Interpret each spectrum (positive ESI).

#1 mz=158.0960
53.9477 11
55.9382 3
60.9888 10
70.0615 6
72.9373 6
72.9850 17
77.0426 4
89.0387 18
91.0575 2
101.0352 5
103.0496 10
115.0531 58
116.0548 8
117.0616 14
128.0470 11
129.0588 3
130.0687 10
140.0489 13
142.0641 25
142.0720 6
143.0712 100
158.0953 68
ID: The ion is C11H12N+. A better scan would help confirm this. Much of the strong signal is not assigned to this ion. Retention 8.6 min.

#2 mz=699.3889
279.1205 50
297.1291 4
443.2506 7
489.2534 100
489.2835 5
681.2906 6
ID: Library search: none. Tentative formulas, best first: C34H60NaO13+ 0.17. Retention 9.0 min.

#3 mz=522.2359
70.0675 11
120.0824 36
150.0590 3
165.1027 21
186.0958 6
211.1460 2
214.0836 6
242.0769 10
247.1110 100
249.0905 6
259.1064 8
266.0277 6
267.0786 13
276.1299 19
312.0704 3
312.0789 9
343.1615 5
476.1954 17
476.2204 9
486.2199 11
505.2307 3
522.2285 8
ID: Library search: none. Formula: undetermined. Losses from the precursor: C2H6O to 476.1954. Fragments with one fitting formula: 165.1027 C9H13N2O+. Retention 9.0 min.

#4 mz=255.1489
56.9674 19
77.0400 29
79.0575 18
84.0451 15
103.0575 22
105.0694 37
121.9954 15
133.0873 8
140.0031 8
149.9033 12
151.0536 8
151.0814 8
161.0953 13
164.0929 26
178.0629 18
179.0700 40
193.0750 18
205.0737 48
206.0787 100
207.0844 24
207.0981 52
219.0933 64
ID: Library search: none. Formula: undetermined. Fragments with one fitting formula: 105.0694 C8H9+, 84.0451 C4H6NO+. Retention 8.7 min.

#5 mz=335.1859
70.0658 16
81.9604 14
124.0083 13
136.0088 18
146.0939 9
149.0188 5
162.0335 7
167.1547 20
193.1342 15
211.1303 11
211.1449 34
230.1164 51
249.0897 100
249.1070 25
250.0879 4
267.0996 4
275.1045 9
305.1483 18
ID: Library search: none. Formula: undetermined. Fragments with one fitting formula: 167.1547 C10H19N2+, 70.0658 C4H8N+. Retention 9.0 min.

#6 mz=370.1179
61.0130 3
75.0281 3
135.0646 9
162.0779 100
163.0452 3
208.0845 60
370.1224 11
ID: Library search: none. Formula: undetermined. Retention 8.8 min.

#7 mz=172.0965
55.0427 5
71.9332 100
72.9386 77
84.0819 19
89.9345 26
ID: Ion formula probably C8H14NO3+. Much of the strong signal is not assigned to this ion. Retention 8.6 min.

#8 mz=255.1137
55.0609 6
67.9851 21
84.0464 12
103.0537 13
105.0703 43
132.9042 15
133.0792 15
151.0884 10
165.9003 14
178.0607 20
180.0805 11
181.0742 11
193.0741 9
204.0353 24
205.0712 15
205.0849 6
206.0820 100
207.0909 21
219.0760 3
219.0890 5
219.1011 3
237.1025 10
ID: Ion formula probably C15H15N2O2+. A better scan would help confirm this. Retention 8.7 min.

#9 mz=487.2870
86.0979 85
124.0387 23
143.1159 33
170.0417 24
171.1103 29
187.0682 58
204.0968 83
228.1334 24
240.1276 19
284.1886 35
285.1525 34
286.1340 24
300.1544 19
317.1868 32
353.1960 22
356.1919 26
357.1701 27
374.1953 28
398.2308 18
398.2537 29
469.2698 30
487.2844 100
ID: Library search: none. Formula: undetermined. Retention 8.9 min.

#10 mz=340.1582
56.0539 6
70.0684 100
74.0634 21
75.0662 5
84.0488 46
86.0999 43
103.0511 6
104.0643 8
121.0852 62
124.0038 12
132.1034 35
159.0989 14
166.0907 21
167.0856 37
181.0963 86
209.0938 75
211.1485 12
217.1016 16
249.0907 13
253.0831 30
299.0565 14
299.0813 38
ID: The ion is C16H23N2O6+. What was isolated is the M+1 isotope of that ion. Retention 9.0 min.

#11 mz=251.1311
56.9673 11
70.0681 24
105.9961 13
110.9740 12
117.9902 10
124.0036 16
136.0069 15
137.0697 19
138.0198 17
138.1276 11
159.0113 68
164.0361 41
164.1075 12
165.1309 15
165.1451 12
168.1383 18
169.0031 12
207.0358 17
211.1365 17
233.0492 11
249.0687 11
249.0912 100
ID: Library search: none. Formula: undetermined. Losses from the precursor: C3H2O3 to 165.1309. Fragments with one fitting formula: 138.1276 C9H16N+. Retention 9.0 min.

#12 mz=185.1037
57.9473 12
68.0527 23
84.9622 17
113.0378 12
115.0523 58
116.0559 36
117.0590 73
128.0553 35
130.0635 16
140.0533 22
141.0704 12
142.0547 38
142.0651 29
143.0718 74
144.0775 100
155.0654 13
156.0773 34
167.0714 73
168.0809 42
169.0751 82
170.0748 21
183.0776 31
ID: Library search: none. Formula: undetermined. Retention 9.0 min.

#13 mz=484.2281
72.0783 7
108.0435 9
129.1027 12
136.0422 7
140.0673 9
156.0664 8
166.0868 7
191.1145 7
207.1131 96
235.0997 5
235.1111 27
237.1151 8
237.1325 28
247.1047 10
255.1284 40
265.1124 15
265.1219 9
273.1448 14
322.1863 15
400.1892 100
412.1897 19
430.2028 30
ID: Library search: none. Formula: undetermined. Fragments with one fitting formula: 156.0664 C7H10NO3+, 129.1027 C6H13N2O+. Retention 8.9 min.

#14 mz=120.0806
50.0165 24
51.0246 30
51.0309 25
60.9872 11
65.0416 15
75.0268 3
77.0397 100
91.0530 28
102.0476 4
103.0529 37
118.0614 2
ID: Ion formula probably C8H10N+. This spectrum alone may not be enough to confirm it. Retention 8.7 min.

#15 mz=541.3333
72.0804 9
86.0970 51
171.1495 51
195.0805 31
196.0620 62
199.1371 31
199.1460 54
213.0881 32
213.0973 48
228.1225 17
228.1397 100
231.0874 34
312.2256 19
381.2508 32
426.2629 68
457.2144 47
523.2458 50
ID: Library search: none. Formula: undetermined. Fragments with one fitting formula: 86.0970 C5H12N+, 72.0804 C4H10N+. Retention 8.8 min.

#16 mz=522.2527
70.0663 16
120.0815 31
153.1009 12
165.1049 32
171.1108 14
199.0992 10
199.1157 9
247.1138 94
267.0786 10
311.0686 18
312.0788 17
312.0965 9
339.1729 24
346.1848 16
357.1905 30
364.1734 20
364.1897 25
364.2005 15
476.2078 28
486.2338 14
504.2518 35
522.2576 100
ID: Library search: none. Formula: undetermined. Losses from the precursor: 2 H2O to 486.2338. Fragments with one fitting formula: 120.0815 C8H10N+. Retention 8.9 min.

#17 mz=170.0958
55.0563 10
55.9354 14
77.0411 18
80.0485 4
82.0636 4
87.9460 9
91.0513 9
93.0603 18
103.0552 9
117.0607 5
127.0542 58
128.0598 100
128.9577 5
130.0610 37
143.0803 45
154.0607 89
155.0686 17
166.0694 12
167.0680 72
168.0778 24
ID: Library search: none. Formula: undetermined. Fragments with one fitting formula: 127.0542 C10H7+, 103.0552 C8H7+. Retention 8.7 min.

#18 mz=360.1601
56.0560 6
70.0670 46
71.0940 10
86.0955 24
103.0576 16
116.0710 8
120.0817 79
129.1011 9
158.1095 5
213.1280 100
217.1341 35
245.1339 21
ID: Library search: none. Formula: undetermined. Fragments with one fitting formula: 120.0817 C8H10N+, 116.0710 C5H10NO2+. Retention 8.9 min.

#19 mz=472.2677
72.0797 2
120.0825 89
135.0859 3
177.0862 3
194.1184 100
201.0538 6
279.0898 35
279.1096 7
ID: Ion formula probably C27H38NO6+. Much of the strong signal is not assigned to this ion. Retention 8.7 min.

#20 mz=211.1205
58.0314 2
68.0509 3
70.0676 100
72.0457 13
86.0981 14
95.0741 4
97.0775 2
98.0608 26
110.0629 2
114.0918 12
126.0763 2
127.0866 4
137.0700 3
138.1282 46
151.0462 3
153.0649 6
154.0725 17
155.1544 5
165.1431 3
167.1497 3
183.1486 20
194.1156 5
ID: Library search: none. Formula: undetermined. Fragments with one fitting formula: 138.1282 C9H16N+, 114.0918 C6H12NO+, 98.0608 C5H8NO+. Retention 8.9 min.

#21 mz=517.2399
70.0623 2
70.0680 13
146.0629 5
216.1030 22 C13H14NO2+
268.1230 11
302.1488 100
ID: Ion formula probably C24H33N6O7+. (p = 0.54). Retention 8.9 min.

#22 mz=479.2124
70.0663 31
86.0957 4
136.0703 9
136.0876 14 C7H10N3+
279.1302 100 C9H19N4O6+
ID: Ion formula probably C22H31N4O8+. (p = 0.52). Retention 8.8 min.
Candidates for C22H30N4O8 [M+H]+, with the chance of each: CC(NC(=O)C(N)CCC(=O)O)C(=O)N1CCCC1C(=O)NC(Cc1ccc(O)cc1)C(=O)O (in silico): 10%; other: 90%

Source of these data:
Source given for the study: vinegar
Mass spectrometer: Agilent 5977B,  TripleTOF5600
Material: commercial vinegar
Data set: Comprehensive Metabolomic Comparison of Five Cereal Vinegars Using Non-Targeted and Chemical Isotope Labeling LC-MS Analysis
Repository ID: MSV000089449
